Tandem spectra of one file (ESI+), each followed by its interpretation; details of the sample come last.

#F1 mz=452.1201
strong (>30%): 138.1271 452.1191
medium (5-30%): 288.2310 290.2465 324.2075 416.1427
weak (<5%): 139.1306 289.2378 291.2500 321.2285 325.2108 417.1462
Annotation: Neutral losses: HCl to 416.1427. Small ions: 138.1271 C9H16N+. Eluted at 420 s.

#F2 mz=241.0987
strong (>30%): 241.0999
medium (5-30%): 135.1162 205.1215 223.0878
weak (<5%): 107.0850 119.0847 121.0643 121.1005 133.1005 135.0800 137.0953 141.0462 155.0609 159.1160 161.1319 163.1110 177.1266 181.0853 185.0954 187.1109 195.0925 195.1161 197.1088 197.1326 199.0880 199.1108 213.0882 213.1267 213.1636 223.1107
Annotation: Neutral losses: H2O to 223.0878, HCl to 205.1215, C2H2O to 199.0880, CO2 to 197.1088. Candidate ion formulas, none certain: C13H18ClO2+ 0.50. Under C13H18ClO2+: fragments: 223.0878 C13H16ClO+, 205.1215 C13H17O2+, 199.0880 C11H16ClO+, 197.1088 C12H18Cl+, 195.0925 C12H16Cl+, 187.1109 C13H15O+, 177.1266 C12H17O+, 163.1110 C11H15O+, 161.1319 C12H17+, 159.1160 C12H15+, 155.0609 C9H12Cl+, 141.0462 C8H10Cl+, 137.0953 C9H13O+, 135.1162 C10H15+, 135.0800 C9H11O+, 133.1005 C10H13+, 121.1005 C9H13+, 121.0643 C8H9O+, 119.0847 C9H11+, 107.0850 C8H11+. Eluted at 426 s.

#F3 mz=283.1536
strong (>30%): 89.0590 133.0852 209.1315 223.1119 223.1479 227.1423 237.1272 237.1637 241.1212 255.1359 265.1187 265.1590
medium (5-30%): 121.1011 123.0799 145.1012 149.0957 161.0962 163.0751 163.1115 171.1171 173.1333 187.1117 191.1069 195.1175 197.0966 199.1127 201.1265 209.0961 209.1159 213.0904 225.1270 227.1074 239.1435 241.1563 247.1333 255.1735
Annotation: Ion C15H23O5+, likely [M+H]+ of C15H22O5; structure open. Eluted at 420 s.

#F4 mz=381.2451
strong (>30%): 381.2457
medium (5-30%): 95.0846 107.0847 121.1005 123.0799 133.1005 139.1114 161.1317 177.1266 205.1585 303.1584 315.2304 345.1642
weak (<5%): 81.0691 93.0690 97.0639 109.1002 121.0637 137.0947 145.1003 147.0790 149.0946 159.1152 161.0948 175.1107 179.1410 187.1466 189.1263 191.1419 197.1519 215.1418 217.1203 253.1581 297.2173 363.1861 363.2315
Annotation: Small ions: 161.1317 C12H17+, 161.0948 C11H13O+, 145.1003 C11H13+, 139.1114 C9H15O+, 133.1005 C10H13+, 123.0799 C8H11O+, 121.1005 C9H13+, 121.0637 C8H9O+, 109.1002 C8H13+, 107.0847 C8H11+, 97.0639 C6H9O+, 95.0846 C7H11+, 93.0690 C7H9+, 81.0691 C6H9+. Eluted at 416 s.

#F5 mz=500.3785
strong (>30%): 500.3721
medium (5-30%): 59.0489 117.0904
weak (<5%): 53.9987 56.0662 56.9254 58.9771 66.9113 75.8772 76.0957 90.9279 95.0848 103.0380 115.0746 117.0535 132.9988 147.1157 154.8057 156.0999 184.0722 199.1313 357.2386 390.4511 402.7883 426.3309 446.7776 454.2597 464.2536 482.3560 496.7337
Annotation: Small ions: 147.1157 C11H15+, 117.0904 C6H13O2+, 117.0535 C5H9O3+, 115.0746 C6H11O2+, 103.0380 C4H7O3+, 95.0848 C7H11+, 59.0489 C3H7O+. Eluted at 432 s.

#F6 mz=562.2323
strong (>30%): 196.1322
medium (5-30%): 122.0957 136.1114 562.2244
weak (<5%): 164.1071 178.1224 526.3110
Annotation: Small ions: 136.1114 C9H14N+, 122.0957 C8H12N+. Eluted at 422 s.

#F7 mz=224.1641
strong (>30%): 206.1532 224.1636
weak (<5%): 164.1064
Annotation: Ion C13H22NO2+, likely [M+H]+ of C13H21NO2; structure open. Confidence 0.87. Eluted at 423 s.
Fragment ions: 224.1636 = C13H22NO2+ (precursor) | 206.1532 = C13H20NO+ | 164.1064 = C10H14NO+

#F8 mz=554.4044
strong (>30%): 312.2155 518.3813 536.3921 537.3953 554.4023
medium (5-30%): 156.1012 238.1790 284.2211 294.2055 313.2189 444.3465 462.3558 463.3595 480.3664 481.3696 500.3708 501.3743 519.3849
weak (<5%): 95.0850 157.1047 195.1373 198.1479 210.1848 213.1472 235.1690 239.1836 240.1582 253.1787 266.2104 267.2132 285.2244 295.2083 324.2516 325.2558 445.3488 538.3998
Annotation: Ion C31H56NO7+, likely [M+H]+ of C31H55NO7; structure open. Confidence 0.75. Eluted at 431 s.
Fragment ions: 554.4023 = C31H56NO7+ (precursor) | 536.3921 = C31H54NO6+ | 518.3813 = C31H52NO5+ | 501.3743 = C28H53O7+ | 500.3708 = C31H50NO4+ | 480.3664 = C28H50NO5+ | 463.3595 = C25H51O7+ | 462.3558 = C28H48NO4+ | 445.3488 = C25H49O6+ | 324.2516 = C19H34NO3+ | 312.2155 = C17H30NO4+ | 294.2055 = C17H28NO3+ | 284.2211 = C16H30NO3+ | 266.2104 = C16H28NO2+ | 253.1787 = C15H25O3+ | 240.1582 = C13H22NO3+ | 238.1790 = C14H24NO2+ | 198.1479 = C11H20NO2+ | 195.1373 = C12H19O2+ | 156.1012 = C8H14NO2+

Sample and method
Source given for the study: environmental samples
Mass spectrometer: LTQ Orbitrap Elite
Preparation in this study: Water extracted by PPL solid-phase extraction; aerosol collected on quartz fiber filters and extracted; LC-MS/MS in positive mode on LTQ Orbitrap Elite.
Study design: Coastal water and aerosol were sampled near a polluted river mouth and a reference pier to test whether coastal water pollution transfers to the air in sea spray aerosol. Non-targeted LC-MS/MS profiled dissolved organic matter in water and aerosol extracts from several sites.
Sample metadata: method: LC-MS/MS positive mode, LTQ Orbitrap Elite; site: Imperial Beach; extract: PPL solid-phase extraction; material: seawater or river water; latitude and longitude as deposited: 32.58 N, 117.13 W; setting: surf zone
Dataset: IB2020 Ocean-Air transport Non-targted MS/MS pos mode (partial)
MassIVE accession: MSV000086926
